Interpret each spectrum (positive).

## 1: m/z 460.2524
81.070:4[C6H9+] 84.081:9[C5H10N+] 85.064:7[C5H9O+] 95.085:5[C7H11+] 99.044:14[C5H7O2+] 102.091:4[C5H12NO+] 123.116:4[C9H15+] 144.065:5[C6H10NO3+] 145.049:5[C6H9O4+] 159.065:100[C7H11O4+] 160.068:5 224.059:4 264.054:10 282.064:22 320.133:24[C13H22NO8+ loss of C9H16O] 360.164:80[C16H26NO8+ loss of C6H12O] 361.167:9 413.083:9 460.253:60[precursor]
-> Likely formula C22H37NO9 ([M+H]+, ion C22H38NO9+). tR 189 s.
Chance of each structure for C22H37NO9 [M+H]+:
COC(=O)CCC(=O)OCCOC(=O)CCC(=O)OCCN1C(C)(C)CC(O)CC1(C)C (in silico) 18%
other 82%

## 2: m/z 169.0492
67.054:2[C5H7+ loss of C3H2O4] 79.054:16[C6H7+ loss of C2H2O4] 81.033:4[C5H5O+ loss of C3H4O3] 81.070:5[C6H9+ loss of C2O4] 83.049:1[C5H7O+ loss of C3H2O3] 85.028:1[C4H5O2+ loss of C4H4O2] 95.049:6[C6H7O+ loss of C2H2O3] 95.085:4 105.033:2[C7H5O+ loss of CH2O2 + H2O] 105.070:2 107.049:5[C7H7O+ loss of CH2O3] 107.085:1 109.028:7[C6H5O2+ loss of C2H4O2] 109.065:5 109.101:2 111.044:2[C6H7O2+ loss of C2H2O2] 122.068:1 123.044:28[C7H7O2+ loss of CH2O2] 123.080:7 123.116:1 124.047:1 127.075:3 128.950:1 133.064:1 137.059:1 141.054:1[C7H9O3+ loss of CO] 141.091:1 141.127:2 146.961:2 150.055:26 150.090:2 151.039:12[C8H7O3+ loss of H2O] 151.058:5 151.075:8 151.111:1 169.049:100[precursor]
-> Likely formula C8H8O4 ([M+H]+, ion C8H9O4+). tR 190 s.
Chance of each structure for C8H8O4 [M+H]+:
Norcantharidin, O=C1OC(=O)C2C3CCC(O3)C12 10%
5,7,9-trioxatricyclo[6.3.0.02,6]undec-10-en-4-one, O=C1CC2C(O1)OC1OC=CC12 4%
other 86%

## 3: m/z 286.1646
57.034:4[C3H5O+] 70.065:29[C4H8N+] 83.049:4[C5H7O+] 93.070:5[C7H9+ loss of C7H15NO5] 98.060:16[C5H8NO+ loss of C9H16O4] 99.044:4[C5H7O2+ loss of C9H17NO3] 110.060:8[C6H8NO+ loss of C8H16O4] 113.059:29[C6H9O2+ loss of C8H15NO3] 120.080:67[C8H10N+ loss of C6H14O5] 125.059:24[C7H9O2+ loss of C7H15NO3] 139.039:5[C7H7O3+ loss of C7H17NO2] 139.075:13[C8H11O2+ loss of C6H13NO3] 163.075:15 181.085:8[C10H13O3+ loss of C4H11NO2] 183.065:7[C9H11O4+ loss of C5H13NO] 205.085:4[C12H13O3+ loss of C2H11NO2] 207.101:4[C12H15O3+ loss of C2H9NO2] 217.133:5 245.128:100 246.131:9
-> Ion formula probably C14H24NO5+. This scan alone may not settle the call. tR 190 s.

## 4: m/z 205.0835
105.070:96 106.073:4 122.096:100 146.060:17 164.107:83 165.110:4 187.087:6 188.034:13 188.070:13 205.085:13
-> Ion formula probably C10H14NaO3+. This scan alone may not settle the call. Much of the strong signal is not assigned to this ion. tR 190 s.

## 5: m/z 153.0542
55.018:4[C3H3O+ loss of C5H6O2] 55.054:8[C4H7+ loss of C4H2O3] 57.034:68[C3H5O+ loss of C5H4O2] 67.054:9[C5H7+ loss of C3H2O3] 68.997:38[C3HO2+ loss of C5H8O] 69.070:7[C5H9+ loss of C3O3] 79.054:31[C6H7+ loss of C2H2O3] 81.070:5[C6H9+ loss of C2O3] 83.049:47[C5H7O+ loss of C3H2O2] 93.033:4[C6H5O+ loss of C2H4O2] 93.070:7 94.065:6 95.049:4[C6H7O+ loss of C2H2O2] 97.028:14[C5H5O2+ loss of C3H4O] 97.065:55[C6H9O+ loss of C2O2] 107.049:14[C7H7O+ loss of CH2O2] 107.085:22 109.065:4[C7H9O+ loss of CO2] 110.060:100 111.044:47[C6H7O2+ loss of C2H2O] 111.063:13 111.080:7 125.059:34[C7H9O2+ loss of CO] 125.096:7 135.044:16[C8H7O2+ loss of H2O] 135.080:8 153.054:31[precursor]
-> Composition C8H9O3+; not identified further. tR 191 s.

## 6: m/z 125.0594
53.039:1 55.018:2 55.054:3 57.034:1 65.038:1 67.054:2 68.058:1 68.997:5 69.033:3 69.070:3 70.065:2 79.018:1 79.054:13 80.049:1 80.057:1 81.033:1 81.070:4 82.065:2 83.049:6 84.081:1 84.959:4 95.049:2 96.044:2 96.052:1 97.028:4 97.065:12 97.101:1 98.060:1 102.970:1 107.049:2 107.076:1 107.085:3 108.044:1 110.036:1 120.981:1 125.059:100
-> Mass differences fit CO to 97.065, C2H2O to 83.049, CH2O2 to 79.054, C4H8 to 68.997. Small ions: 107.049 C7H7O+, 97.065 C6H9O+, 97.028 C5H5O2+, 96.044 C5H6NO+, 95.049 C6H7O+, 83.049 C5H7O+, 81.070 C6H9+, 81.033 C5H5O+, 80.049 C5H6N+, 79.054 C6H7+, 79.018 C5H3O+, 69.070 C5H9+, 69.033 C4H5O+, 67.054 C5H7+, 57.034 C3H5O+, 55.054 C4H7+, 55.018 C3H3O+, 53.039 C4H5+. tR 191 s.

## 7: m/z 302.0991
93.070:2[C7H9+] 121.064:2[C8H9O+ loss of C6H8NNaO4] 137.059:2[C8H9O2+ loss of C6H8NNaO3] 138.055:2[C7H8NO2+ loss of C7H9NaO3] 139.058:2 139.073:1[C6H12NaO2+ loss of C8H5NO3] 151.073:1[C7H12NaO2+ loss of C7H5NO3] 153.036:8 161.060:2[C10H9O2+ loss of C4H8NNaO3] 163.036:5[C7H8NaO3+ loss of C7H9NO2] 163.075:2[C10H11O2+ loss of C4H6NNaO3] 166.047:5[C6H9NNaO3+ loss of C8H8O2] 177.052:1[C8H10NaO3+ loss of C6H7NO2] 177.090:1[C11H13O2+ loss of C3H4NNaO3] 192.101:2[C11H14NO2+ loss of C3H3NaO3] 194.118:2[C11H16NO2+ loss of C3HNaO3] 195.047:2 199.042:2 205.047:32[C9H10NaO4+ loss of C5H7NO] 206.054:25[C9H11NaO4+•] 220.096:6[C12H14NO3+ loss of C2H3NaO2] 238.107:4[C12H16NO4+ loss of C2HNaO] 241.099:2 255.112:1 256.096:2 261.074:5[C14H13O5+ loss of H4NNa] 283.107:5 284.087:3 302.099:100[precursor]
-> Likely formula C14H17NO5 ([M+Na]+, ion C14H17NNaO5+). tR 191 s.

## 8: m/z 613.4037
81.070:4[C6H9+] 84.081:15[C5H10N+] 116.107:100[C6H14NO+] 123.116:16[C9H15+] 142.122:7[C8H16NO+] 216.123:12[C10H18NO4+] 298.200:10[C16H28NO4+] 613.403:22[precursor]
-> Likely formula C32H56N2O9 ([M+H]+, ion C32H57N2O9+). tR 192 s.

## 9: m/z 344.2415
72.081:6[C4H10N+] 84.081:5[C5H10N+] 85.065:8[C5H9O+] 86.096:14[C5H12N+] 101.023:11[C4H5O3+] 102.091:9[C5H12NO+] 105.070:7[C8H9+] 122.096:5[C8H12N+] 123.117:5[C9H15+] 141.066:4 145.049:13[C6H9O4+ loss of C12H25NO] 151.072:5 161.059:5[C10H9O2+ loss of C8H25NO3] 164.107:7[C10H14NO+ loss of C8H20O4] 179.070:11[C10H11O3+ loss of C8H23NO2] 181.085:4[C10H13O3+ loss of C8H21NO2] 184.169:5[C11H22NO+ loss of C7H12O4] 185.164:6 187.096:8[C9H15O4+ loss of C9H19NO] 202.107:6[C9H16NO4+ loss of C9H18O] 204.123:19[C9H18NO4+ loss of C9H16O] 205.047:22 206.054:13 213.160:4 244.154:91[C12H22NO4+ loss of C6H12O] 245.158:6 285.020:4 285.112:4 303.081:43 304.087:6 344.242:100[precursor]
-> Likely formula C18H33NO5 ([M+H]+, ion C18H34NO5+). Class: Fatty Acyls. This scan alone may not settle the call. tR 192 s.

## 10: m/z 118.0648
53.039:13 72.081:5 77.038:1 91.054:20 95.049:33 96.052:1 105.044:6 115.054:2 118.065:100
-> Composition C8H8N+; not identified further. tR 192 s.

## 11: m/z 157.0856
58.065:13 69.070:6[C5H9+ loss of C3H4O3] 83.085:4[C6H11+ loss of C2H2O3] 95.085:6[C7H11+ loss of CH2O3] 97.065:11[C6H9O+ loss of C2H4O2] 111.080:5[C7H11O+ loss of CH2O2] 125.002:5 125.059:100[C7H9O2+ loss of CH4O] 126.063:5 128.107:5 139.075:6[C8H11O2+ loss of H2O] 143.070:70[C7H11O3+ loss of CH2] 144.073:4
-> Likely formula C8H12O3 ([M+H]+, ion C8H13O3+). tR 193 s.
Chance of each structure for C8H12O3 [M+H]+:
methyl 2-(5-methyloxolan-2-ylidene)acetate, COC(=O)C=C1CCC(C)O1 7%
2-ethyl-4-methoxy-5-methylfuran-3-one, CCC1OC(C)=C(OC)C1=O 4%
other 89%

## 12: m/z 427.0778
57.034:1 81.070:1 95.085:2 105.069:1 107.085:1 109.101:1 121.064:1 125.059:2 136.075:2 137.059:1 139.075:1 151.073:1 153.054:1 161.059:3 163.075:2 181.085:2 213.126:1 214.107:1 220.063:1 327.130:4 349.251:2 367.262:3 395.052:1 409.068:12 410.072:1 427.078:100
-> Mass differences fit H2O to 409.068. Small ions: 153.054 C8H9O3+, 137.059 C8H9O2+, 136.075 C8H10NO+, 125.059 C7H9O2+, 121.064 C8H9O+, 105.069 C8H9+, 95.085 C7H11+, 81.070 C6H9+, 57.034 C3H5O+. tR 193 s.

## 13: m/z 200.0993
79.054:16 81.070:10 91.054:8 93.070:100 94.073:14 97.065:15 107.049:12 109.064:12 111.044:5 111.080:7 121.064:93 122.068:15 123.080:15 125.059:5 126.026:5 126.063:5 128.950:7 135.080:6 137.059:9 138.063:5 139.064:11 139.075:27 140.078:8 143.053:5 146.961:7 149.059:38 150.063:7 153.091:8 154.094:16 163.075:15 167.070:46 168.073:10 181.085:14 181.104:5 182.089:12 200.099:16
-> Likely formula C10H14O4 ([M+H]+, ion C10H15O4+). What was isolated is the M+1 isotope of that ion. tR 194 s.

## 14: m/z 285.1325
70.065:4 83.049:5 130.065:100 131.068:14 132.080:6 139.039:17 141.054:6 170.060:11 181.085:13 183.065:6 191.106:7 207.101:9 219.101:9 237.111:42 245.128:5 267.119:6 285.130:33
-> Likely calcium adduct ion: CaC8H25N2O6+. tR 194 s.

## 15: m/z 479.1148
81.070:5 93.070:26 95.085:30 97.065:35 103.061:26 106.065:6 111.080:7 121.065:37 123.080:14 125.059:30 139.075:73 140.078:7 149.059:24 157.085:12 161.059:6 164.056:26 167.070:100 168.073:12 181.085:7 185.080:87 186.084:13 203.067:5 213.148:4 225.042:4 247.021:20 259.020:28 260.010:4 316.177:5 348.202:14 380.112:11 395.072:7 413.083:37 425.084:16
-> Mass differences fit 3 H2O to 425.084. Small ions: 164.056 C6H6N5O+, 157.085 C8H13O3+, 139.075 C8H11O2+, 125.059 C7H9O2+, 123.080 C8H11O+, 121.065 C8H9O+, 111.080 C7H11O+, 106.065 C7H8N+, 97.065 C6H9O+, 95.085 C7H11+, 93.070 C7H9+, 81.070 C6H9+. tR 195 s.

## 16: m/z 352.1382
120.080:21 123.044:30[C7H7O2+] 139.072:100 140.077:5 151.072:13 153.088:73 154.093:5 165.089:12 181.064:8[C13H9O+ loss of C4H13NO6] 183.100:15[C10H15O3+ loss of C7H7NO4] 188.070:11[C11H10NO2+ loss of C6H12O5] 205.097:6 209.059:15[C14H9O2+ loss of C3H13NO5] 213.090:6[C14H13O2+ loss of C3H9NO5] 215.124:4 226.062:5 241.085:67[C15H13O3+ loss of C2H9NO4] 242.089:6 258.087:5 273.112:15[C16H17O4+ loss of CH5NO3] 299.091:38[C17H15O5+ loss of 2 H2O + NH3] 317.101:56[C17H17O6+ loss of H2O + NH3] 318.105:7 335.111:9[C17H19O7+ loss of NH3]
-> Composition C17H22NO7+; not identified further. tR 196 s.

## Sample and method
Source: Alternaria
MS platform: Q Exactive
Preparation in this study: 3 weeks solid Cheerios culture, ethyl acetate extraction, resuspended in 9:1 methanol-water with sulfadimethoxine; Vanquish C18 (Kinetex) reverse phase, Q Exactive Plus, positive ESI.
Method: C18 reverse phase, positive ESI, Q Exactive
Material: fungal culture extract
Extract: ethyl acetate
Time: 3 weeks
Study: Chemical and Genetic Fungal Diversity
Keywords: LCMS, ALTERNARIA
MassIVE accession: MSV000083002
